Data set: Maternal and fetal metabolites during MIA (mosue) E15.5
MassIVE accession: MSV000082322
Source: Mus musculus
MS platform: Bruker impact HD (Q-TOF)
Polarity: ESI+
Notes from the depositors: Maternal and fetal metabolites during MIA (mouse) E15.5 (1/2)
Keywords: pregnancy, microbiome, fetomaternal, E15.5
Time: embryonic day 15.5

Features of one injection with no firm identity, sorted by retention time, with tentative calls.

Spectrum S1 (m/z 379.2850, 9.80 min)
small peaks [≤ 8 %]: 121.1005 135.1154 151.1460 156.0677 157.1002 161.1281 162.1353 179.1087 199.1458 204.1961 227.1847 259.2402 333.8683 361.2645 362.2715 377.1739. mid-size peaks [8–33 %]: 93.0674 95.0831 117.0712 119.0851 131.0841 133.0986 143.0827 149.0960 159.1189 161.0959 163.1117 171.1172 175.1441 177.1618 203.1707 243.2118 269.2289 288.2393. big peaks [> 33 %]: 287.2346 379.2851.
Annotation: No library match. No confident formula. Fragments with one fitting formula: 163.1117 C11H15O+, 157.1002 C12H13+, 149.0960 C10H13O+, 135.1154 C10H15+, 131.0841 C10H11+, 121.1005 C9H13+, 119.0851 C9H11+.

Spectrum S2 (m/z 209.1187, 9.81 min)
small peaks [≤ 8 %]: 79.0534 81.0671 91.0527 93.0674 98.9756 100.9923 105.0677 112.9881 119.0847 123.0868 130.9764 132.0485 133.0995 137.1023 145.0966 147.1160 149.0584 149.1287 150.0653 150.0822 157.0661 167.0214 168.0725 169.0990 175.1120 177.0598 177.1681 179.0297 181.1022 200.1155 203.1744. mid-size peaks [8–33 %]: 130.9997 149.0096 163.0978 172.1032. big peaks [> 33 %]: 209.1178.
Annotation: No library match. No confident formula. Fragments with one fitting formula: 147.1160 C11H15+.

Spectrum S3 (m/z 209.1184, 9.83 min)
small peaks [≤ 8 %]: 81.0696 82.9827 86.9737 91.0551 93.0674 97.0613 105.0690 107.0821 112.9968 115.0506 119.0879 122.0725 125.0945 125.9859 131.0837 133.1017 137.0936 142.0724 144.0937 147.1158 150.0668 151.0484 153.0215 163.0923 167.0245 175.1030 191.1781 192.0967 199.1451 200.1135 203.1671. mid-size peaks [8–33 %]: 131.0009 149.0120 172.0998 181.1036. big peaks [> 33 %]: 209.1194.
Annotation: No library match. No confident formula. Fragments with one fitting formula: 147.1158 C11H15+, 81.0696 C6H9+.

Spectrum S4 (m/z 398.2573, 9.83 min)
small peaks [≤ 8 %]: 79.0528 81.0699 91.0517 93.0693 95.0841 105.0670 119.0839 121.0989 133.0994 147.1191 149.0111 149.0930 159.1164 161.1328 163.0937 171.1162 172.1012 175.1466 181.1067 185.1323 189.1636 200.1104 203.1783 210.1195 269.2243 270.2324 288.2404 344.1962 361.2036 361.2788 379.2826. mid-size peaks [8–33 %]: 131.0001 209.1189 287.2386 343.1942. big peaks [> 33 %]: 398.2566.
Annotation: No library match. No confident formula. Fragments with one fitting formula: 171.1162 C13H15+, 159.1164 C12H15+, 93.0693 C7H9+, 81.0699 C6H9+.

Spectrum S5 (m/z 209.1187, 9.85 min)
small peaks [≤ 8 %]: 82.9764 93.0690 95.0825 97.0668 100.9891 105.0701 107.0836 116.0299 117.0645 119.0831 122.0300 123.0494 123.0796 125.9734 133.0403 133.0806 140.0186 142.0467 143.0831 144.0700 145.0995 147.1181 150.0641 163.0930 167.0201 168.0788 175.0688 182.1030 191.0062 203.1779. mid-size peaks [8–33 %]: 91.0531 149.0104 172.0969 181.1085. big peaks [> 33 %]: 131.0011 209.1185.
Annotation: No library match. No confident formula. Fragments with one fitting formula: 105.0701 C8H9+.

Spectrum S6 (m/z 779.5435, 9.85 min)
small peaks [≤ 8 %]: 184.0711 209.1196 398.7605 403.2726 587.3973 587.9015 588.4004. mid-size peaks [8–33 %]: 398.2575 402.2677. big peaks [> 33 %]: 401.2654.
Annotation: A weak lead: MG 20:4, C23H38O4, [2M+Na]+. This ion alone may not settle the call. Estimated probability 0.51.

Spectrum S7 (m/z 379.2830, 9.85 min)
small peaks [≤ 8 %]: 81.0673 85.0649 [C5H9O+] 95.0821 105.0676 133.1002 [C10H13+] 143.0821 171.1109 173.1218 189.1538 191.1781 [C14H23+] 203.1434 205.1601 219.2048 243.2225 335.1591. mid-size peaks [8–33 %]: 93.0713 107.0851 [C8H11+] 109.0998 [C8H13+] 117.0653 121.0993 [C9H13+] 131.0857 [C10H11+] 145.0992 [C11H13+] 161.0900 175.1517 185.1301 [C14H17+] 189.1266 [C13H17O+] 245.2210 259.2021 [C18H27O+] 259.2410 [C19H31+] 260.2390 269.2268 288.2385. big peaks [> 33 %]: 203.1783 [C15H23+] 287.2361 [C20H31O+ loss of C3H8O3] 377.2663 379.2841 [precursor].
Annotation: Composition C23H39O4+; not identified further. Estimated probability 0.99.

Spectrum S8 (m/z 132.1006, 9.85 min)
small peaks [≤ 8 %]: 87.0971 87.9932 97.0087 98.9864 111.0248 112.0171. mid-size peaks [8–33 %]: 100.0119 121.9697. big peaks [> 33 %]: 86.0953 [C5H12N+ loss of CH2O2] 132.1007 [precursor].
Annotation: Ion C6H14NO2+, likely [M+H]+ of C6H13NO2; structure open. This scan alone may not settle the call. Estimated probability 0.76.
Candidates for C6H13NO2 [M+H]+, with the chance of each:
  Leucine, CC(C)CC(N)C(=O)O 46%
  Isoleucine, CCC(C)C(N)C(=O)O 4%
  not listed 50%

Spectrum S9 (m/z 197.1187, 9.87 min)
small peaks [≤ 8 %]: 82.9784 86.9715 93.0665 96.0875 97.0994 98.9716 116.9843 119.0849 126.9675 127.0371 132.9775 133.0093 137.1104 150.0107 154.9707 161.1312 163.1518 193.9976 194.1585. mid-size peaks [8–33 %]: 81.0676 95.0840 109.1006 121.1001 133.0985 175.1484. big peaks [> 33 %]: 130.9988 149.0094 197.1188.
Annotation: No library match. No confident formula. Fragments with one fitting formula: 119.0849 C9H11+.

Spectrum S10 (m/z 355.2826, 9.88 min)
small peaks [≤ 8 %]: 81.0689 [C6H9+] 91.0527 [C7H7+] 97.0848 110.1018 121.0990 [C9H13+] 128.0611 133.0997 [C10H13+] 135.1165 [C10H15+] 141.1266 [C9H17O+] 151.1115 [C10H15O+] 155.1041 163.1429 177.1612 [C13H21+] 180.1210 184.0669 185.0020 212.0135 221.1912 227.1384 244.2749 246.2316 263.1905 264.2349 267.0568 326.8666 329.0993 337.2668 338.2897 340.2867 344.1425 353.1314. mid-size peaks [8–33 %]: 109.1013 [C8H13+] 123.1172 [C9H15+] 245.2233 [C18H29+] 263.2361 [C18H31O+ loss of C3H8O3]. big peaks [> 33 %]: 355.2807 [precursor].
Annotation: Ion C21H39O4+, likely [M+H]+ of C21H38O4; structure open. Estimated probability 0.79.

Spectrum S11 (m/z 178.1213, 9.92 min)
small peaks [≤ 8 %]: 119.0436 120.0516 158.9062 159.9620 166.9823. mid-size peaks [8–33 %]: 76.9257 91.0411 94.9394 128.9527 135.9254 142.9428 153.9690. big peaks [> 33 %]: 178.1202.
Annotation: Tentative composition C11H16NO+. This scan alone may not settle the call.

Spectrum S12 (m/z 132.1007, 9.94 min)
small peaks [≤ 8 %]: 87.0911 98.0043 100.0128 116.9711 117.9686 120.0234 121.9616. mid-size peaks [8–33 %]: 111.0192. big peaks [> 33 %]: 86.0951 [C5H12N+ loss of CH2O2] 132.1006 [precursor].
Annotation: Ion C6H14NO2+, likely [M+H]+ of C6H13NO2; structure open. Class: Carboxylic acids and derivatives. This scan alone may not settle the call. Estimated probability 0.93.
Candidates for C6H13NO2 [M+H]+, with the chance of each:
  Leucine, CC(C)CC(N)C(=O)O 16%
  Isoleucine, CCC(C)C(N)C(=O)O 4%
  not listed 80%

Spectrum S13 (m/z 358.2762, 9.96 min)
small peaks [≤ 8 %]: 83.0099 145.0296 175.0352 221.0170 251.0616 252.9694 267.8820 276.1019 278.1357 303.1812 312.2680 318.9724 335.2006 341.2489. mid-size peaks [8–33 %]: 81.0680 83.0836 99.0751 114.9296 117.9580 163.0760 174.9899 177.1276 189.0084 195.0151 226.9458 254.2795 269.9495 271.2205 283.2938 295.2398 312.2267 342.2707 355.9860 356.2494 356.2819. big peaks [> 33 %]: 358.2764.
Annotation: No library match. No confident formula. Losses from the precursor: NH3 to 341.2489, CH2O2 to 312.2680.

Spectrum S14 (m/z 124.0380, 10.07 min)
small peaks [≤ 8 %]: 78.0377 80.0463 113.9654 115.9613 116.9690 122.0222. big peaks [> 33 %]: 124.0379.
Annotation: Tentative composition C6H6NO2+.

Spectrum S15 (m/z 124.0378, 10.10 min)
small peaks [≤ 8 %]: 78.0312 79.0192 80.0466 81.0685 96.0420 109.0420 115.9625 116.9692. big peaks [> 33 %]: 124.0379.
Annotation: Tentative composition C6H6NO2+. This scan alone may not settle the call.

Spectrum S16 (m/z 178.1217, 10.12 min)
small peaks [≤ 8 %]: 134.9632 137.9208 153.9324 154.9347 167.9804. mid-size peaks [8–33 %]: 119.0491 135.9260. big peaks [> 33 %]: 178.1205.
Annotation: Tentative composition C11H16NO+.
